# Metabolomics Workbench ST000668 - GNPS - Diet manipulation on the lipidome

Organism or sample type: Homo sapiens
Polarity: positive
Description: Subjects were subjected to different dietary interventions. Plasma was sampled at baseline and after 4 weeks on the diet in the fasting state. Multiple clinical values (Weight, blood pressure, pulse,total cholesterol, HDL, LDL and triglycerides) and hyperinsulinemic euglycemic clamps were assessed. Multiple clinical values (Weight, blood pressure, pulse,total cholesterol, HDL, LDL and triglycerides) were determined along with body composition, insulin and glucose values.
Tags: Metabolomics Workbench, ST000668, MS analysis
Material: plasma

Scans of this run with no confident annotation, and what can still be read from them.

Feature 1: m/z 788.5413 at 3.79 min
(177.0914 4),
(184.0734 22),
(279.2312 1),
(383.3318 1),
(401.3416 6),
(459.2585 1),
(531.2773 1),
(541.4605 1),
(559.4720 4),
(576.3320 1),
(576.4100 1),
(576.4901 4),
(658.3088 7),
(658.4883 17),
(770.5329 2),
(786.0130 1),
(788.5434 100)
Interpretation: Ion formula probably C42H79NO10P+. A better scan would help confirm this. (p = 0.86).
Peak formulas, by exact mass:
177.0914 C11H13O2+
184.0734 C5H15NO4P+
383.3318 C27H43O+
401.3416 C27H45O2+
559.4720 C36H63O4+
576.3320 C28H51NO9P+
770.5329 C42H77NO9P+
788.5434 C42H79NO10P+ precursor

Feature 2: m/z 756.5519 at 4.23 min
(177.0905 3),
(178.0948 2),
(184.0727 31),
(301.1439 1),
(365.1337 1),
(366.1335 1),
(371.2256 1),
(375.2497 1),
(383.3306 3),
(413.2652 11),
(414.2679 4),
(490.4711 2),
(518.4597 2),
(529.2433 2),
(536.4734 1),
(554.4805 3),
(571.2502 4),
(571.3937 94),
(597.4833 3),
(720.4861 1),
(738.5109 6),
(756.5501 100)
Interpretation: Ion formula probably C42H79NO8P+.

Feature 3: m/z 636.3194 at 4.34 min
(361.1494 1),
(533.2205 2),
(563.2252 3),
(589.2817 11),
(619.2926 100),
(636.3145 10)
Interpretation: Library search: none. Ranked ion formulas (unconfirmed): C29H50NO14+, score 0.40. Losses from the precursor: NH3 to 619.2926.

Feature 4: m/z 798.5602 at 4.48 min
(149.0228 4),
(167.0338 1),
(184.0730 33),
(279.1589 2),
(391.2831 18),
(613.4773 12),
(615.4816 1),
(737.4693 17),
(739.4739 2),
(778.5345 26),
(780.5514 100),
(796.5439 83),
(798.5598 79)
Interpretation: Probably PC 36:4;O, C44H80NO9P, as [M+H]+. (p = 0.77).
Peak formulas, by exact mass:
184.0730 C5H15NO4P+
391.2831 C24H39O4+
613.4773 C32H70O8P+
780.5514 C44H79NO8P+
798.5598 C44H81NO9P+ precursor

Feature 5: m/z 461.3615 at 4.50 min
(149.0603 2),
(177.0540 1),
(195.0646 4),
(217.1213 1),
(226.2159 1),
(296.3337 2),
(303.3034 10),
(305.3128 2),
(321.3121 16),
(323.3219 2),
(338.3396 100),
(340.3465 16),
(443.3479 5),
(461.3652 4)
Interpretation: Ion formula probably C29H49O4+. This ion alone may not settle the call.

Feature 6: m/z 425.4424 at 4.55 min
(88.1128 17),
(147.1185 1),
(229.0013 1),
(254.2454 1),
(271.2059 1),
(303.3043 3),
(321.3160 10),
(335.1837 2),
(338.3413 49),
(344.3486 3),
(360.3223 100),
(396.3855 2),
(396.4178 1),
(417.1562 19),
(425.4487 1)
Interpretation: Ion formula probably C27H57N2O+. A better scan would help confirm this. Some main peaks are unassigned, so the spectrum may be mixed.

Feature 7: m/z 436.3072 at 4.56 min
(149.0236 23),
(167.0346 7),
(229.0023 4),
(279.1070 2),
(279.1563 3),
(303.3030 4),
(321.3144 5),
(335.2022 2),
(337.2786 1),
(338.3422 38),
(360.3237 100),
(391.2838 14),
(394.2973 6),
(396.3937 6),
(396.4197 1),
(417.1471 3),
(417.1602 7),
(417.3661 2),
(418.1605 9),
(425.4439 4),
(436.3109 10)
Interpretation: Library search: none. Ranked ion formulas (unconfirmed): C22H46NO5S+, score 0.28.

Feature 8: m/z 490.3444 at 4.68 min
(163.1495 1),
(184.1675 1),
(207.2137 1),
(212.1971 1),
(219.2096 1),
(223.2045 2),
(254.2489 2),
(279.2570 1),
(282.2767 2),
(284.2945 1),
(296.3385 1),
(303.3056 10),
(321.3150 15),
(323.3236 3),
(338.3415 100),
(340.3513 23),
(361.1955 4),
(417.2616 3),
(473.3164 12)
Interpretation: Ion formula probably C29H49NO3P+. A better scan would help confirm this.

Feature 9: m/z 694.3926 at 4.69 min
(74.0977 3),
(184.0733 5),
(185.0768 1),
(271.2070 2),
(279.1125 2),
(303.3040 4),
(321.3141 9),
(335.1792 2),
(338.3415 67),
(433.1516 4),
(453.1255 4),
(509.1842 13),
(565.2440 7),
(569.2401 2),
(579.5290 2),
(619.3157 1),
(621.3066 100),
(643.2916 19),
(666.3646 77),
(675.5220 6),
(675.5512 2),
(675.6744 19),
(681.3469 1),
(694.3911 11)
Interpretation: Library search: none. Ranked ion formulas (unconfirmed): C40H56NO9+, score 0.11. Losses from the precursor: C2H4 to 666.3646.

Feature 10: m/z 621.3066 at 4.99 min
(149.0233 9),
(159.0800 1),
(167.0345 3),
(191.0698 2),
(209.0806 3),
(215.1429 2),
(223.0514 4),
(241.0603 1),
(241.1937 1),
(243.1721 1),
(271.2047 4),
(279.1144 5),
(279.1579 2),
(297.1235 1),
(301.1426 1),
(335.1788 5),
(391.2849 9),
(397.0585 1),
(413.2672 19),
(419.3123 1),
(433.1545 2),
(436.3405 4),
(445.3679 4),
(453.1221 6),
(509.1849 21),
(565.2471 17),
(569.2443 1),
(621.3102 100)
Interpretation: C33H51O7P2+; most likely C33H50O7P2 as [M+H]+. No structure assigned. A better scan would help confirm this. (p = 0.87).
Peak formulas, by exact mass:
149.0233 C8H5O3+
159.0800 C11H11O+
167.0345 C8H7O4+
191.0698 C11H11O3+
209.0806 C11H13O4+
215.1429 C15H19O+
223.0514 C11H12O3P+
271.2047 C19H27O+
279.1144 C15H20O3P+
279.1579 C16H23O4+
391.2849 C24H39O4+
397.0585 C17H19O7P2+
433.1545 C19H31O7P2+
445.3679 C29H49O3+
453.1221 C21H27O7P2+
509.1849 C25H35O7P2+
565.2471 C29H43O7P2+
621.3102 C33H51O7P2+ precursor
Structure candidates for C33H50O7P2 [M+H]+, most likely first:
29% CC(C)(C)c1ccc(OP2OCC3(CO2)COP(=O)(Oc2ccc(C(C)(C)C)cc2C(C)(C)C)OC3)c(C(C)(C)C)c1
3% CC(C)(C)c1ccc(OP2(=O)OCC3(CO2)COP(=O)(c2ccc(C(C)(C)C)cc2C(C)(C)C)OC3)c(C(C)(C)C)c1 (in silico)
68% something else

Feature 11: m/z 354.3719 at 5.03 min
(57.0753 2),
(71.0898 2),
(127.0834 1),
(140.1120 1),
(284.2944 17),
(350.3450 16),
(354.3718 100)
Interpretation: Ion formula probably C23H48NO+.

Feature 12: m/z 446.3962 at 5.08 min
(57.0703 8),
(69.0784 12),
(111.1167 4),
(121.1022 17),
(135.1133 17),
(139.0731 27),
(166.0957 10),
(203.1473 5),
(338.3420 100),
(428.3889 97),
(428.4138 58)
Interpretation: Ion formula probably C29H52NO2+. (p = 0.62).
Peak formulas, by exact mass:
57.0703 C4H9+
121.1022 C9H13+
338.3420 C22H44NO+
428.3889 C29H50NO+

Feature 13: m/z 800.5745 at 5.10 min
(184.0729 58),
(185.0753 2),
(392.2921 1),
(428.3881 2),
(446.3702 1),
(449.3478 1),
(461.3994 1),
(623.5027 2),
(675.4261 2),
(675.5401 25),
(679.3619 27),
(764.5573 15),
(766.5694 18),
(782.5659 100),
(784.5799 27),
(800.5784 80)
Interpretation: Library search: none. No confident formula. Losses from the precursor: H2O to 782.5659, 2 H2O to 764.5573.

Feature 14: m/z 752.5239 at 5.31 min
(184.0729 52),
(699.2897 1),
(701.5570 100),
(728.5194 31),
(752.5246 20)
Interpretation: Ion formula probably C42H75NO8P+. A better scan would help confirm this.

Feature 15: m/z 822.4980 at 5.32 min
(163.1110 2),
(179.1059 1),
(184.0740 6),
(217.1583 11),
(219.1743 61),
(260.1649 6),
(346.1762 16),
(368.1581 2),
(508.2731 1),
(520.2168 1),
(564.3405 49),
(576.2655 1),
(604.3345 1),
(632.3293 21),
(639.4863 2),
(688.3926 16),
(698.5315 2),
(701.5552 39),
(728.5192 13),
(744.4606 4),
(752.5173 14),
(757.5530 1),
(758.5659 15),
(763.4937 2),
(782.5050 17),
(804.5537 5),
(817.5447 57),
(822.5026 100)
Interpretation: Ion formula probably C48H69N3NaO7+. Likely class: Benzene and substituted derivatives. This ion alone may not settle the call. (p = 0.73).
Peak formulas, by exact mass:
184.0740 C10H11NNaO+
217.1583 C15H21O+
219.1743 C15H23O+
260.1649 C16H22NO2+
752.5173 C48H68N2O5+•
822.5026 C48H69N3NaO7+ precursor
